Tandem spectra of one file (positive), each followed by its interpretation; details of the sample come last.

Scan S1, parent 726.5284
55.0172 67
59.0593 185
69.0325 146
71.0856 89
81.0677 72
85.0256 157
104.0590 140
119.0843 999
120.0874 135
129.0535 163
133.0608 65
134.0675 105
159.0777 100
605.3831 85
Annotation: Small ions: 71.0856 C5H11+, 59.0593 C2H7N2+, 55.0172 C3H3O+. Retention 20.5 min.

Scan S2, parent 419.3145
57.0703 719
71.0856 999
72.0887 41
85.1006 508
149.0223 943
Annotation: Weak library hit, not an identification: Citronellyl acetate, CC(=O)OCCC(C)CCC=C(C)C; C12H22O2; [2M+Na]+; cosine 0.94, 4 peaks. Tentative formulas, best first: C26H43O4+, score 0.86. Top candidate: [M+H]+ of C26H42O4. Assuming C26H43O4+: assigned ions: 149.0223 C8H5O3+, 85.1006 C6H13+, 71.0856 C5H11+, 57.0703 C4H9+. Retention 20.5 min.

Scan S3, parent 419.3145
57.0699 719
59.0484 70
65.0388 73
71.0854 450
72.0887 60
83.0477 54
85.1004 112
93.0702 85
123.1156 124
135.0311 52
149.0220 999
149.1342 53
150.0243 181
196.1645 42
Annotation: Composition C26H43O4+; not identified further. A better scan would help confirm this. Retention 20.5 min.

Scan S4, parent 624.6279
57.0701 14 C4H9+
60.0545 20
74.0967 25 C4H12N+
223.0634 26
237.2205 19 C16H29O+
305.0715 12
309.2741 20
311.2922 72 C20H39O2+
340.3583 88 C22H46NO+
341.3562 27
493.3565 12
533.4894 13
609.4275 14
624.6277 999 C40H82NO3+ precursor
Annotation: Ion formula probably C40H82NO3+. Retention 20.5 min.

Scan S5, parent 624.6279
57.0702 64 C4H9+
71.0848 101 C5H11+
81.0691 51 C6H9+
88.0753 171 C4H10NO+
95.0847 71 C7H11+
102.0923 52
124.1162 45
137.1303 44
311.2938 904 C20H39O2+
312.2954 318
340.3570 999 C22H46NO+
341.3597 347
358.3650 51
624.6298 207 C40H82NO3+ precursor
Annotation: [M+H]+ of C40H81NO3; a weak lead is 2-[2-hydroxyethyl(octadecyl)amino]ethyl octadecanoate, CCCCCCCCCCCCCCCCCCN(CCO)CCOC(=O)CCCCCCCCCCCCCCCCC or something close to it. Class: Fatty Acyls. Retention 20.5 min.
Structure candidates for C40H81NO3 [M+H]+, most likely first: 2-[2-hydroxyethyl(octadecyl)amino]ethyl octadecanoate, CCCCCCCCCCCCCCCCCCN(CCO)CCOC(=O)CCCCCCCCCCCCCCCCC, p=70% | something else, p=30%

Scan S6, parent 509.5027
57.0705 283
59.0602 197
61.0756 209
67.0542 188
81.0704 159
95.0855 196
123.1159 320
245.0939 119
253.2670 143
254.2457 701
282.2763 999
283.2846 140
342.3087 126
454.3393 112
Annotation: Composition C32H65N2O2+; not identified further. A better scan would help confirm this. Retention 20.5 min.

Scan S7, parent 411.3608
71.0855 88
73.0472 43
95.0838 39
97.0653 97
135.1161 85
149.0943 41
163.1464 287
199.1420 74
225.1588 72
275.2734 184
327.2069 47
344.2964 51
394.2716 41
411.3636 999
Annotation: Ion formula probably C29H47O+. Retention 20.5 min.

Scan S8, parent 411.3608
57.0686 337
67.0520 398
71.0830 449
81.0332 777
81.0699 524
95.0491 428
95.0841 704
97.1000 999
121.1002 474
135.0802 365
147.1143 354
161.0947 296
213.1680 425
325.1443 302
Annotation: Ion formula probably C29H47O+. Retention 20.5 min.

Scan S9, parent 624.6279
57.0693 999 C4H9+
58.0724 212
70.0647 539 C4H8N+
71.0848 240 C5H11+
85.0995 303
87.0425 133
88.0751 579 C4H10NO+
93.0683 204
102.0896 171
103.0941 137
311.2918 522
312.2957 203
340.3563 291 C22H46NO+
341.3604 277
Annotation: [M+H]+ of C40H81NO3; a weak lead is 2-[2-hydroxyethyl(octadecyl)amino]ethyl octadecanoate, CCCCCCCCCCCCCCCCCCN(CCO)CCOC(=O)CCCCCCCCCCCCCCCCC or something close to it. Class: Fatty Acyls. A better scan would help confirm this. Retention 20.5 min.
Structure candidates for C40H81NO3 [M+H]+, most likely first: 2-[2-hydroxyethyl(octadecyl)amino]ethyl octadecanoate, CCCCCCCCCCCCCCCCCCN(CCO)CCOC(=O)CCCCCCCCCCCCCCCCC, p=65% | something else, p=35%

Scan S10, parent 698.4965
67.0532 56 C5H7+
111.1154 43
119.0847 999 C9H11+
120.0890 128
386.3077 54
547.3938 55
596.3798 51
681.4730 361 C42H65O7+ loss of NH3
682.4789 130
683.4711 50
698.4886 140
Annotation: C42H68NO7+; most likely C42H64O7 as [M+NH4]+. No structure assigned. Retention 20.5 min.
Structure candidates for C42H64O7 [M+NH4]+, most likely first: CCCCCCCCCCCCCCCCCC(=O)OCC(O)C1OC(c2ccc(C)c(C)c2)OC2COC(c3ccc(C)c(C)c3)OC21, p=33% | something else, p=67%

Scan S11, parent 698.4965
69.0331 74 C4H5O+
95.0836 124
119.0851 999 C9H11+
120.0878 104
135.0761 51
199.1067 48
376.2031 67
432.3759 41
Annotation: Ion formula probably C42H68NO7+. A better scan would help confirm this. Retention 20.5 min.
Structure candidates for C42H64O7 [M+NH4]+, most likely first: CCCCCCCCCCCCCCCCCC(=O)OCC(O)C1OC(c2ccc(C)c(C)c2)OC2COC(c3ccc(C)c(C)c3)OC21, p=21% | something else, p=79%

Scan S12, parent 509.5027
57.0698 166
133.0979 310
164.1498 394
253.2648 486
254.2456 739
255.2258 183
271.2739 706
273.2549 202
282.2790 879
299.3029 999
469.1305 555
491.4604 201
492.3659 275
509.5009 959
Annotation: Composition C32H65N2O2+; not identified further. A better scan would help confirm this. Retention 20.5 min.

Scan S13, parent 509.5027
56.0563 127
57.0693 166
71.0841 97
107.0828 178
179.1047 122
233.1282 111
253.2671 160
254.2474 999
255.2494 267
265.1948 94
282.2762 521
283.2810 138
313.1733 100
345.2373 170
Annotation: Composition C32H65N2O2+; not identified further. A better scan would help confirm this. Some main peaks are unassigned, so the spectrum may be mixed. Retention 20.5 min.

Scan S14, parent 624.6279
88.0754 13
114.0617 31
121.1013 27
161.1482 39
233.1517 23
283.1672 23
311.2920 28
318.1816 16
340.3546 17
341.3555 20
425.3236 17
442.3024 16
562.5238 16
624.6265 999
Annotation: Composition C40H82NO3+; not identified further. A better scan would help confirm this. Retention 20.5 min.

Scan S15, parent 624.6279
57.0691 77 C4H9+
88.0746 60 C4H10NO+
102.0910 67 C5H12NO+
311.2930 688 C20H39O2+
312.2968 150
340.3566 999 C22H46NO+
341.3578 165
624.6258 126 C40H82NO3+ precursor
Annotation: [M+H]+ of C40H81NO3; a weak lead is 2-[2-hydroxyethyl(octadecyl)amino]ethyl octadecanoate, CCCCCCCCCCCCCCCCCCN(CCO)CCOC(=O)CCCCCCCCCCCCCCCCC or something close to it. Class: Fatty Acyls. Retention 20.5 min.
Structure candidates for C40H81NO3 [M+H]+, most likely first: 2-[2-hydroxyethyl(octadecyl)amino]ethyl octadecanoate, CCCCCCCCCCCCCCCCCCN(CCO)CCOC(=O)CCCCCCCCCCCCCCCCC, p=70% | something else, p=30%

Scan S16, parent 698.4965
91.0523 48
119.0852 999 C9H11+
135.0789 69
231.2097 55 C17H27+
242.1754 51 C13H24NO3+
340.1925 59
429.0905 101
681.4722 319 C42H65O7+ loss of NH3
682.4778 191 C42H66O7+•
698.4865 63
Annotation: Ion formula probably C42H68NO7+. Retention 20.6 min.
Structure candidates for C42H64O7 [M+NH4]+, most likely first: CCCCCCCCCCCCCCCCCC(=O)OCC(O)C1OC(c2ccc(C)c(C)c2)OC2COC(c3ccc(C)c(C)c3)OC21, p=33% | something else, p=67%

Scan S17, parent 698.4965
69.0700 103 C5H9+
79.0525 53
83.0822 54
89.0595 133
107.0827 95
119.0848 999 C9H11+
121.0990 60
129.0540 59 C6H9O3+
135.0798 58 C9H11O+
136.0822 67
146.1070 95
153.1244 89
317.2054 94
324.1153 99
Annotation: Ion formula probably C42H68NO7+. A better scan would help confirm this. Retention 20.6 min.
Structure candidates for C42H64O7 [M+NH4]+, most likely first: CCCCCCCCCCCCCCCCCC(=O)OCC(O)C1OC(c2ccc(C)c(C)c2)OC2COC(c3ccc(C)c(C)c3)OC21, p=21% | something else, p=79%

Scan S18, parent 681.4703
57.0690 58 C4H9+
69.0694 119 C5H9+
91.0535 170 C7H7+
119.0847 999 C9H11+
120.0876 73
121.0911 47
Annotation: Ion formula probably C42H65O7+. Another ion of the same compound would help confirm this. Retention 20.6 min.

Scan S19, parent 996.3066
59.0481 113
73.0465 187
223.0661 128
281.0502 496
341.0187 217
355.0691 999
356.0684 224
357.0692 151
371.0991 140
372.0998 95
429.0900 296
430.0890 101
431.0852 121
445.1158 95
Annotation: Small ions: 59.0481 C3H7O+. Retention 20.6 min.

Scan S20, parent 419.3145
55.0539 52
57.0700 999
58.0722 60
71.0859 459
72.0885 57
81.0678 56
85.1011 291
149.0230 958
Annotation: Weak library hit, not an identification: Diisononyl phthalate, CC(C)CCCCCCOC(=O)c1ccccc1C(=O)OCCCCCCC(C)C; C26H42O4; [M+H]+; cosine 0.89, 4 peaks. Tentative formulas, best first: C26H43O4+, score 0.62. Top candidate: [M+H]+ of C26H42O4. Assuming C26H43O4+: fragment formulas: 149.0230 C8H5O3+, 85.1011 C6H13+, 71.0859 C5H11+, 57.0700 C4H9+, 55.0539 C4H7+. Retention 20.6 min.

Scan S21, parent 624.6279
95.0836 20
311.2963 63
312.2980 13
340.3558 208 C22H46NO+
579.3600 12
579.5785 33
624.6282 999 C40H82NO3+ precursor
Annotation: Composition C40H82NO3+; not identified further. Class: Fatty Acyls. A better scan would help confirm this. Retention 20.6 min.
Structure candidates for C40H81NO3 [M+H]+, most likely first: 2-[2-hydroxyethyl(octadecyl)amino]ethyl octadecanoate, CCCCCCCCCCCCCCCCCCN(CCO)CCOC(=O)CCCCCCCCCCCCCCCCC, p=43% | something else, p=57%

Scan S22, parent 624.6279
57.0695 92 C4H9+
219.1165 55
311.2932 797 C20H39O2+
312.2963 136
340.3566 999 C22H46NO+
341.3615 127
358.3661 119 C22H48NO2+
624.6216 261 C40H82NO3+ precursor
Annotation: [M+H]+ of C40H81NO3; a weak lead is 2-[2-hydroxyethyl(octadecyl)amino]ethyl octadecanoate, CCCCCCCCCCCCCCCCCCN(CCO)CCOC(=O)CCCCCCCCCCCCCCCCC or something close to it. Class: Fatty Acyls. Retention 20.6 min.
Structure candidates for C40H81NO3 [M+H]+, most likely first: 2-[2-hydroxyethyl(octadecyl)amino]ethyl octadecanoate, CCCCCCCCCCCCCCCCCCN(CCO)CCOC(=O)CCCCCCCCCCCCCCCCC, p=69% | something else, p=31%

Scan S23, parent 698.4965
57.0335 161 C3H5O+
83.0855 318 C6H11+
95.0833 171
104.9994 253
119.0854 999 C9H11+
120.0888 409
188.1251 100
360.3322 174
400.2342 149 C20H34NO7+
552.5193 76
573.4074 138
681.4740 379 C42H65O7+ loss of NH3
682.4717 492
684.4774 261
Annotation: Ion formula probably C42H68NO7+. A better scan would help confirm this. Retention 20.6 min.
Structure candidates for C42H64O7 [M+NH4]+, most likely first: CCCCCCCCCCCCCCCCCC(=O)OCC(O)C1OC(c2ccc(C)c(C)c2)OC2COC(c3ccc(C)c(C)c3)OC21, p=21% | something else, p=79%

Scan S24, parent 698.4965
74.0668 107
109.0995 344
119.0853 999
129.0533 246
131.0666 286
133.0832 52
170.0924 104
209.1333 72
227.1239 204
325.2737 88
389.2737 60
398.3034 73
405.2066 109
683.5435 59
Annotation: Ion formula probably C42H68NO7+. A better scan would help confirm this. Retention 20.6 min.

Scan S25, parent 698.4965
73.0290 194 C3H5O2+
85.0641 89 C5H9O+
101.0570 187
105.0292 58
119.0849 999 C9H11+
120.0885 152
131.0823 168
182.0947 88
384.1806 200 C22H26NO5+
436.2573 55
505.2424 116
625.2992 125
640.4979 92
Annotation: Ion formula probably C42H68NO7+. A better scan would help confirm this. Retention 20.6 min.

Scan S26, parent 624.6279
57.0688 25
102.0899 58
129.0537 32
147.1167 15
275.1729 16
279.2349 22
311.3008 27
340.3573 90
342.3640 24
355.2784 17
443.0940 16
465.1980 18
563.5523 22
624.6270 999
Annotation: Ion formula probably C40H82NO3+. Retention 20.6 min.

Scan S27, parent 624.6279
57.0686 143
71.0857 104 C5H11+
85.1011 93 C6H13+
88.0741 49
102.0897 53
145.0633 50
311.2935 894 C20H39O2+
312.2979 112
340.3561 999 C22H46NO+
341.3605 167
342.3593 49
358.3672 41 C22H48NO2+
571.4747 50
624.6254 163 C40H82NO3+ precursor
Annotation: [M+H]+ of C40H81NO3; a weak lead is 2-[2-hydroxyethyl(octadecyl)amino]ethyl octadecanoate, CCCCCCCCCCCCCCCCCCN(CCO)CCOC(=O)CCCCCCCCCCCCCCCCC or something close to it. Class: Fatty Acyls. Retention 20.6 min.
Structure candidates for C40H81NO3 [M+H]+, most likely first: 2-[2-hydroxyethyl(octadecyl)amino]ethyl octadecanoate, CCCCCCCCCCCCCCCCCCN(CCO)CCOC(=O)CCCCCCCCCCCCCCCCC, p=70% | something else, p=30%

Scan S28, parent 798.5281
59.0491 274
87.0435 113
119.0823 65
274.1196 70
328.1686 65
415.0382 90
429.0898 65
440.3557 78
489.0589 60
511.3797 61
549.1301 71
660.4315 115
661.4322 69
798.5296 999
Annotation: Small ions: 87.0435 C4H7O2+, 59.0491 C3H7O+. Retention 20.6 min.

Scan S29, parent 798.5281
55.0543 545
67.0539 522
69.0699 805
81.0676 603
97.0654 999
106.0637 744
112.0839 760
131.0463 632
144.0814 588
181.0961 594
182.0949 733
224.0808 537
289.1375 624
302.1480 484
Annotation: Small ions: 144.0814 C10H10N+, 97.0654 C6H9O+, 69.0699 C5H9+, 67.0539 C5H7+, 55.0543 C4H7+. Retention 20.6 min.

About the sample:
The study covers: Tolypocladium inflatum, Tolypocladium geodes, Tolypocladium cylindrosporum, Tolypocladium tundrense
Acquired on: 6545 Q-TOF LC/MS
Study design: Prefractions and HPLC fractions from four Tolypocladium fungal species were analysed by LC-MS and molecular networking to find peptaibols and related peptides such as tolypocladamide. The runs include methanol blanks and successive fractionation steps of T. inflatum.
Preparation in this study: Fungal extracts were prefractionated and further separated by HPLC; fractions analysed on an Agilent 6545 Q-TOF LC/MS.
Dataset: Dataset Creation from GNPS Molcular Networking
